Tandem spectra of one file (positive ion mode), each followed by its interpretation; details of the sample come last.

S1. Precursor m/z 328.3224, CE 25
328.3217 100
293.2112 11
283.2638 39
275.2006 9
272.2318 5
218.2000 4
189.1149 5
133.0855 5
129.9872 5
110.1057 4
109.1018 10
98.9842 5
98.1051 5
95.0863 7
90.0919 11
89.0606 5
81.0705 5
Small ions: 109.1018 C8H13+, 95.0863 C7H11+, 90.0919 C4H12NO+. The spectrum may be mixed. Eluted at 5.8 min.

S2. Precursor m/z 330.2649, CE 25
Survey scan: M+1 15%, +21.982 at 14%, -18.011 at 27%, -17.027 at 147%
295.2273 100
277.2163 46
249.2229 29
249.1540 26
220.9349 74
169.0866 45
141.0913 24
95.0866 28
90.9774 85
Ion formula C18H36NO4+; adduct and structure open. This scan alone may not settle the call. Eluted at 5.8 min.

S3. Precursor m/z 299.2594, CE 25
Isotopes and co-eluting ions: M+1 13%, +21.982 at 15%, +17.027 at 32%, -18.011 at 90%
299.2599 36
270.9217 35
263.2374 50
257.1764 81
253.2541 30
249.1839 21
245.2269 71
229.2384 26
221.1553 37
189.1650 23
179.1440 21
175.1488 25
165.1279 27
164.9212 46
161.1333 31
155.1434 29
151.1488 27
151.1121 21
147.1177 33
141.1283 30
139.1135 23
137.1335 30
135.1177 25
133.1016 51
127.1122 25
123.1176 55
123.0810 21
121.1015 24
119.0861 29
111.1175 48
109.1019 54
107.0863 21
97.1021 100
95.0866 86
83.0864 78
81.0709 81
Mass differences fit CH2O2 to 253.2541. Ion C18H35O3+, likely [M+H]+ of C18H34O3; structure open. Eluted at 5.8 min.
Chance of each structure for C18H34O3 [M+H]+: 0.11 FA 18:1+1O, CCCCCCCCC1OC1CCCCCCCC(=O)O | 0.05 10-Oxooctadecanoic acid, CCCCCCCCC(=O)CCCCCCCCC(=O)O | 0.04 12-Oxooctadecanoic acid, CCCCCCC(=O)CCCCCCCCCCC(=O)O | 0.80 not listed

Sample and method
Sample origin: Mus musculus
Mass spectrometer: Thermo Q Exactive Plus Orbitrap
Study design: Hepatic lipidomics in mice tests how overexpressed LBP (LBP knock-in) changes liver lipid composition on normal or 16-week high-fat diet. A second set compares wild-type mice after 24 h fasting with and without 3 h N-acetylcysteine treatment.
Material: liver
Method: positive mode, reversed phase C18
Genotype: LBP overexpression knock-in (LBP KI/KI)
Time: 16 weeks
Treatment: normal diet
Data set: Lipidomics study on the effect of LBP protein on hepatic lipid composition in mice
